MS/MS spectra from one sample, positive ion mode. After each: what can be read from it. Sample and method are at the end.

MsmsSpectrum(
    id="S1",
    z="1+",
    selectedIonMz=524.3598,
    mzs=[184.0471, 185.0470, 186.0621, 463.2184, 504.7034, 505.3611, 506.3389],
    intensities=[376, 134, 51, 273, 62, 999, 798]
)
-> Best ion formula, uncertain: C26H53NO7P+. The selected precursor is its M+2 isotope peak. RT 7.8 min.

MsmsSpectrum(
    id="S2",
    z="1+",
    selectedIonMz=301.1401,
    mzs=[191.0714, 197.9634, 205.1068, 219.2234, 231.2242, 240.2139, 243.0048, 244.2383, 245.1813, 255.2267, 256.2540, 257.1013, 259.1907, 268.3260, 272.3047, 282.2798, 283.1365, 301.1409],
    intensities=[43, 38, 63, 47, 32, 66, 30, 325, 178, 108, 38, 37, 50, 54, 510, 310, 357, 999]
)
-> Composition C16H22NaO4+; not identified further. Another ion of the same compound would help confirm this. RT 7.8 min.

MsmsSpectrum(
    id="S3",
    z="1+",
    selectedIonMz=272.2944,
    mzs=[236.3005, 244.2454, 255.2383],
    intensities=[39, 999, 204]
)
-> Composition C17H38NO+; not identified further. This scan alone may not settle the call. RT 7.8 min.

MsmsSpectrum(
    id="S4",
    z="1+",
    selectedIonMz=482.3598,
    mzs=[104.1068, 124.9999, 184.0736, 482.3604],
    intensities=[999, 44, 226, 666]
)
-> Probably LPC O-16:0, C24H52NO6P, as [M+H]+. Estimated probability 0.84. RT 8.1 min.
Peaks:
- 482.3604: precursor
- 184.0736: C5H15NO4P+
- 124.9999: C2H6O4P+
- 104.1068: C5H14NO+

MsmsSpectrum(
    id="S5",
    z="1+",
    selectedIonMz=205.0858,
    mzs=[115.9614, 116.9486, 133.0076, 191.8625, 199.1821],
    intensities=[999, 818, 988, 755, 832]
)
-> Best ion formula, uncertain: C12H13O3+. This scan alone may not settle the call. RT 8.2 min.

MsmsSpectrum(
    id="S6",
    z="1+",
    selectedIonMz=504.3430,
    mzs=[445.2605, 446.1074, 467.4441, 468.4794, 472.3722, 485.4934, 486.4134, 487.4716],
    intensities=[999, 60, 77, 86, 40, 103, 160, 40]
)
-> Best ion formula, uncertain: C26H51NO6P+. This scan alone may not settle the call. RT 8.2 min.

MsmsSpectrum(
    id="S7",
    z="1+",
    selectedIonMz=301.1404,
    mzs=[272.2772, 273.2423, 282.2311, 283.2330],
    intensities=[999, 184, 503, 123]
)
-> Composition C16H22NaO4+; not identified further. Another ion of the same compound would help confirm this. Some main peaks are unassigned, so the spectrum may be mixed. RT 8.5 min.

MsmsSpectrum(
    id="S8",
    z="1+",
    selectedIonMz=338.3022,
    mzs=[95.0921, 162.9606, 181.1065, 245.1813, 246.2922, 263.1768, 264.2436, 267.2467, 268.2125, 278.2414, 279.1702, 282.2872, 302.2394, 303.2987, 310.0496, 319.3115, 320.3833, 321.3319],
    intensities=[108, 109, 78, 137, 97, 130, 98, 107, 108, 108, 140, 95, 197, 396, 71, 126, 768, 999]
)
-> Best ion formula, uncertain: C19H41NNaO2+. Another ion of the same compound would help confirm this. RT 8.5 min.

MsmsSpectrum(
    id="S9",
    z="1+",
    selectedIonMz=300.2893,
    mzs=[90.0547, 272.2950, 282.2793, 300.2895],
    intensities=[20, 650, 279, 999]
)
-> C18H38NO2+; most likely C18H37NO2 as [M+H]+. No structure assigned. Estimated probability 0.77. RT 8.6 min.
Peaks:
- 300.2895: precursor
- 282.2793: C18H36NO+
- 272.2950: C17H38NO+

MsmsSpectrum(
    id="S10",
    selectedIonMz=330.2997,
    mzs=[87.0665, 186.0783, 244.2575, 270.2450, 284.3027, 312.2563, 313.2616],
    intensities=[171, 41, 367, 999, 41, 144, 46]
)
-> Composition C19H40NO3+; not identified further. This scan alone may not settle the call. RT 8.7 min.

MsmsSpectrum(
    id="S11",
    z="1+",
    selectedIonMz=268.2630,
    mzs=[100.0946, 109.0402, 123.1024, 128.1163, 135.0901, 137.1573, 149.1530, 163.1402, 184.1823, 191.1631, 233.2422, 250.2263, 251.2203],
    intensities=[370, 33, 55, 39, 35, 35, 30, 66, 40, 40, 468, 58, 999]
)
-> Composition C17H34NO+; not identified further. This scan alone may not settle the call. Some main peaks are unassigned, so the spectrum may be mixed. RT 8.8 min.

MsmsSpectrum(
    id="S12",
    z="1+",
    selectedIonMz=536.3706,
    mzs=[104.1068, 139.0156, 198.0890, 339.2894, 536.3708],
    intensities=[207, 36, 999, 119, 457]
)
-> Probably LPC 19:1 or its isomer PC O-19:1, C27H54NO7P, as [M+H]+. Estimated probability 0.83. RT 8.8 min.
Peaks:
- 536.3708: precursor
- 339.2894: C21H39O3+
- 198.0890: C6H17NO4P+
- 104.1068: C5H14NO+

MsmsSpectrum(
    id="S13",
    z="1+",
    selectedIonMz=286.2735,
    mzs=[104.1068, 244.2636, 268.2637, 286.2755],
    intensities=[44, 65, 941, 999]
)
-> C17H36NO2+; most likely C17H35NO2 as [M+H]+. No structure assigned. Estimated probability 0.90. RT 8.9 min.
Peaks:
- 286.2755: precursor
- 268.2637: C17H34NO+
- 244.2636: C15H34NO+
- 104.1068: C5H14NO+

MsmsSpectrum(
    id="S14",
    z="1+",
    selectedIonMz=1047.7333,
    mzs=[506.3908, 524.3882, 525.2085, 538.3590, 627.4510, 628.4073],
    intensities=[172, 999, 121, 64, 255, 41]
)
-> Composition C52H109N2O14P2+; not identified further. This scan alone may not settle the call. Some main peaks are unassigned, so the spectrum may be mixed. RT 9.0 min.

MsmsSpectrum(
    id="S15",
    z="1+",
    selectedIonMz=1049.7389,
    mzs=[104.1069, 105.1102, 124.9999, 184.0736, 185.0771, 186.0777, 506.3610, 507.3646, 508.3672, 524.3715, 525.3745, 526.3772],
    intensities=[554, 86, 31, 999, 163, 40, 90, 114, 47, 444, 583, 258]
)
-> Composition C52H109N2O14P2+; not identified further. The selected precursor is its M+2 isotope peak. Estimated probability 0.94. RT 9.0 min.

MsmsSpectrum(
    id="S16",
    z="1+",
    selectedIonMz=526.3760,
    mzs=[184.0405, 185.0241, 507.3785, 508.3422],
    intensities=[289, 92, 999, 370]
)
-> Composition C26H55NO7P+; not identified further. The selected precursor is its M+2 isotope peak. RT 9.1 min.

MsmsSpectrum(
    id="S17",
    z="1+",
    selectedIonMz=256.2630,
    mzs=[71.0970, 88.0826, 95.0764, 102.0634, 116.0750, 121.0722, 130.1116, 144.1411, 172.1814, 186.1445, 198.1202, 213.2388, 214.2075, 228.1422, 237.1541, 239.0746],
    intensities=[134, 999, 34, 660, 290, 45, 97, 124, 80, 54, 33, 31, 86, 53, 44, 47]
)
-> Best ion formula, uncertain: C16H34NO+. This scan alone may not settle the call. Some main peaks are unassigned, so the spectrum may be mixed. RT 9.1 min.

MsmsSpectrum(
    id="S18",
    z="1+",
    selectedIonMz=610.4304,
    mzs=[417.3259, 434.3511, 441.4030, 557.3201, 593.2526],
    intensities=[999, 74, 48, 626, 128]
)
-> Composition C34H60NO8+; not identified further. This scan alone may not settle the call. RT 9.4 min.

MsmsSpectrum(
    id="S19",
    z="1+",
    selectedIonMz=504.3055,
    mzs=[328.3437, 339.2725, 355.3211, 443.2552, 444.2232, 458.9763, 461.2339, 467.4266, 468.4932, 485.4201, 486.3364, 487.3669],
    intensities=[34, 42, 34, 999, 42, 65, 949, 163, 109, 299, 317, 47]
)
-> Composition C23H48NNaO7P+; not identified further. This scan alone may not settle the call. Some main peaks are unassigned, so the spectrum may be mixed. RT 9.4 min.

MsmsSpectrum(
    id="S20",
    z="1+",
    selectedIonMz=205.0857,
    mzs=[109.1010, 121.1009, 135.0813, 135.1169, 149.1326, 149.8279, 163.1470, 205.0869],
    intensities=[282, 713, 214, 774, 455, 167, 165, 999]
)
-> Composition C12H13O3+; not identified further. This scan alone may not settle the call. RT 9.4 min.

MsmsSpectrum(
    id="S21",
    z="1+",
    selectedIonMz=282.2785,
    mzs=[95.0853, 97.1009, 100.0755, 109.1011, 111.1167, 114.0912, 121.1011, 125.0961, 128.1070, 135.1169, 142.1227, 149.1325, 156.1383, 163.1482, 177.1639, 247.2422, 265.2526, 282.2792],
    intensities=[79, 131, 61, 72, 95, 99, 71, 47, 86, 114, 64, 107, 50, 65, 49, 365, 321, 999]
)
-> A weak lead: FA 18:1 amide, C18H35NO, [M+H]+. Estimated probability 0.61. RT 9.5 min.
Peaks:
- 282.2792: precursor
- 265.2526: C18H33O+
- 247.2422: C18H31+
- 156.1383: C9H18NO+
- 149.1325: C11H17+
- 142.1227: C8H16NO+
- 135.1169: C10H15+
- 128.1070: C7H14NO+
- 125.0961: C8H13O+
- 121.1011: C9H13+
- 114.0912: C6H12NO+
- 111.1167: C8H15+
- 109.1011: C8H13+
- 100.0755: C5H10NO+
- 97.1009: C7H13+
- 95.0853: C7H11+

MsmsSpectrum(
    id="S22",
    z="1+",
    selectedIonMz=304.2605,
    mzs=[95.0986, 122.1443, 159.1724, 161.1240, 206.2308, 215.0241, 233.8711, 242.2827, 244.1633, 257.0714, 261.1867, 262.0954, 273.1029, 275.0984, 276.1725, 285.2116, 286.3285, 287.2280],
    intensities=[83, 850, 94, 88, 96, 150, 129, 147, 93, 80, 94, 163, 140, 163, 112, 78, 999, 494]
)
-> Composition C18H35NNaO+; not identified further. Another ion of the same compound would help confirm this. RT 9.5 min.

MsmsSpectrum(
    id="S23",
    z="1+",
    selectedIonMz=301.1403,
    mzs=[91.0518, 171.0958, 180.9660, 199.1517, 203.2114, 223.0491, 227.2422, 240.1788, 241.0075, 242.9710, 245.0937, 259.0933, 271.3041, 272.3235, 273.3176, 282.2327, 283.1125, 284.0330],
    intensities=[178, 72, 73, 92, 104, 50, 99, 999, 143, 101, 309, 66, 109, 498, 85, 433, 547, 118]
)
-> Best ion formula, uncertain: C16H22NaO4+. This scan alone may not settle the call. RT 9.5 min.

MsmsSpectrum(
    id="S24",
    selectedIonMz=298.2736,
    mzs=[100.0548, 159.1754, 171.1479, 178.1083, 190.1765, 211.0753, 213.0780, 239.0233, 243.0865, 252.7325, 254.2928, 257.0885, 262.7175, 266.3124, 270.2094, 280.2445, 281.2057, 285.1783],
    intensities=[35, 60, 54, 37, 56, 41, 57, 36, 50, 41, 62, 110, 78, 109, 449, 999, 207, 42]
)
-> Best ion formula, uncertain: C18H36NO2+. Some main peaks are unassigned, so the spectrum may be mixed. RT 9.6 min.

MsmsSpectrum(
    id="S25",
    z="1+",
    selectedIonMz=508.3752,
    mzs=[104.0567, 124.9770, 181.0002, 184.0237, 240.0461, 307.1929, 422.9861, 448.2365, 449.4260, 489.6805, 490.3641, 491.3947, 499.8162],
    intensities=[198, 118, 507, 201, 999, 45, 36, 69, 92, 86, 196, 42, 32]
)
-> Best ion formula, uncertain: C26H55NO6P+. RT 9.7 min.

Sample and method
Organism: Homo sapiens
Preparation in this study: Modified Folch chloroform/methanol extraction of 25 µL plasma; reversed-phase CSH C18 LC with positive ESI on an LTQ Orbitrap Velos; Agilent 6560 IM-QTOF also used.
This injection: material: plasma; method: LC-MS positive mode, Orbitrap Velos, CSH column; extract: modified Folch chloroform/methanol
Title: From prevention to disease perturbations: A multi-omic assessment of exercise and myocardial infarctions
